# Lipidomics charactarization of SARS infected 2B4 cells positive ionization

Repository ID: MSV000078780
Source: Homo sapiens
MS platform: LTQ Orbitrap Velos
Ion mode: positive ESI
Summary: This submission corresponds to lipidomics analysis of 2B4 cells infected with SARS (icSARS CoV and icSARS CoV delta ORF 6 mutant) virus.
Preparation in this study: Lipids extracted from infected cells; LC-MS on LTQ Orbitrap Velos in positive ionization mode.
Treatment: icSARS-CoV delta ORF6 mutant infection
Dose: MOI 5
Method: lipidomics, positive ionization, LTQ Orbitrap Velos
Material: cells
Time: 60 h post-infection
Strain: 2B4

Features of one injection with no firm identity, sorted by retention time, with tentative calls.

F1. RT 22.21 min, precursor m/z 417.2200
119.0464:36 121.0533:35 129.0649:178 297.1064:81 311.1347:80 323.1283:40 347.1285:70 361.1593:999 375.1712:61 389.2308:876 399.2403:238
Losses from the precursor: C4H8 to 361.1593. Fragments with one fitting formula: 129.0649 C5H9N2O2+. No confident formula. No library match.

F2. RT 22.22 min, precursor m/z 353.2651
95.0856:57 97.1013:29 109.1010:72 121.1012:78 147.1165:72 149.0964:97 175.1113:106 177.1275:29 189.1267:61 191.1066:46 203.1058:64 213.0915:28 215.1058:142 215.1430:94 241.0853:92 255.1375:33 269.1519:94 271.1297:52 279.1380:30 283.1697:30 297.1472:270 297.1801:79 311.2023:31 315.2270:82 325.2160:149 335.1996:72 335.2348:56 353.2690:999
Fragments with one fitting formula: 149.0964 C10H13O+, 147.1165 C11H15+, 121.1012 C9H13+, 109.1010 C8H13+, 97.1013 C7H13+, 95.0856 C7H11+. No confident formula. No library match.

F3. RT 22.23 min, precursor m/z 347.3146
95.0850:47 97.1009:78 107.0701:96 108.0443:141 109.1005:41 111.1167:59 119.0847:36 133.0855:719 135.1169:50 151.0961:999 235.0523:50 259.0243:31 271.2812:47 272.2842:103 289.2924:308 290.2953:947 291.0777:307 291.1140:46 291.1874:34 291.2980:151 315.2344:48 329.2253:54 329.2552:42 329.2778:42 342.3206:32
Ion formula probably C20H43O4+. A better scan would help confirm this.

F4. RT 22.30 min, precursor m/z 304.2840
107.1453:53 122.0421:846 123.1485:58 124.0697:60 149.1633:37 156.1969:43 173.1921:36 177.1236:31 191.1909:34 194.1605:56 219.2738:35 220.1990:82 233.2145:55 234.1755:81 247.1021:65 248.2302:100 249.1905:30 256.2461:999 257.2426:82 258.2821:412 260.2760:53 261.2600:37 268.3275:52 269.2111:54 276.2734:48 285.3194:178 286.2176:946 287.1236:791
The ion is C17H38NO3+. A better scan would help confirm this. Much of the strong signal is not assigned to this ion.

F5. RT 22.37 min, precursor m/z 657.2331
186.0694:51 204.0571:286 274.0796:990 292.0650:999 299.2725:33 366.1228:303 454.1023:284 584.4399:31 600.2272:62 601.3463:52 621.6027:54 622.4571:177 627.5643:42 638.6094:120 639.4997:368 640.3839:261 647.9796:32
Ion C25H41N2O18+, likely [M+H-H2O]+ of C25H42N2O19; structure open. A better scan would help confirm this. (p = 0.93).
Assigned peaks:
454.1023 = C12H24NO17+
366.1228 = C10H24NO13+
292.0650 = C10H14NO9+
274.0796 = C10H14N2O7+•
204.0571 = C15H8O+•
Possible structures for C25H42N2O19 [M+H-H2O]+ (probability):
Adgggg, CC(=O)NC1C(O)CC(OC2C(O)C(CO)OC(OC3C(O)C(CO)OC(O)C3NC(C)=O)C2O)(C(=O)O)OC1C(O)C(O)CO: 0.26
CC(=O)NC1C(O)CC(OC2C(O)C(CO)OC(OC3C(O)C(O)OC(CO)C3O)C2NC(C)=O)(C(=O)O)OC1C(O)C(O)CO: 0.06
CC(=O)NC1C(O)CC(OC2C(O)C(CO)OC(OC3C(CO)OC(O)C(O)C3O)C2NC(C)=O)(C(=O)O)OC1C(O)C(O)CO: 0.05
3-Sialyl-N-acetyllactosamine, CC(=O)NC1OC(CO)C(OC2OC(CO)C(O)C(OC3(C(=O)O)CC(O)C(NC(C)=O)C(C(O)C(O)CO)O3)C2O)C(O)C1O: 0.04
beta-Galp-(1->3)-[beta-Neup5Ac-(2->6)]-GalpNAc, CC(=O)NC1C(O)CC(OCC2OC(O)C(NC(C)=O)C(OC3OC(CO)C(O)C(O)C3O)C2O)(C(=O)O)OC1C(O)C(O)CO: 0.04
not listed: 0.55

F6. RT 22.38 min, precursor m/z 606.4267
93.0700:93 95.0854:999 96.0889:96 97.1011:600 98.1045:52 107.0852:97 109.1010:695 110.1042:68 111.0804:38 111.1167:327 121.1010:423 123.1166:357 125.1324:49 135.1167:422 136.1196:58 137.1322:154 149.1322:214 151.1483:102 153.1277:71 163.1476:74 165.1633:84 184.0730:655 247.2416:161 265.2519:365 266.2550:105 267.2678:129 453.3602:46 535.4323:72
Fragments with one fitting formula: 165.1633 C12H21+, 163.1476 C12H19+, 153.1277 C10H17O+, 151.1483 C11H19+, 149.1322 C11H17+, 137.1322 C10H17+, 135.1167 C10H15+, 123.1166 C9H15+, 121.1010 C9H13+, 111.1167 C8H15+, 109.1010 C8H13+, 107.0852 C8H11+, 97.1011 C7H13+, 95.0854 C7H11+, 93.0700 C7H9+. Ranked ion formulas (unconfirmed): C35H61NO5P+ (score 0.19, explains 94%). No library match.

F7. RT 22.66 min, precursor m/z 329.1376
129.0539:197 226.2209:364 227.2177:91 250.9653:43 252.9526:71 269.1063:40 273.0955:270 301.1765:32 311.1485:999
Ion formula probably C19H21O5+. A better scan would help confirm this. Much of the strong signal is not assigned to this ion.

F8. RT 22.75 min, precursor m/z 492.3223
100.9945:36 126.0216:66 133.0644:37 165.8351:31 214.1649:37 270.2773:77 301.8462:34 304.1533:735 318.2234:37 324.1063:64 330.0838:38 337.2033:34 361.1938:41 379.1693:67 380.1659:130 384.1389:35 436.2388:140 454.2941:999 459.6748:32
Ion formula probably C28H47NO4P+. This ion alone may not settle the call.
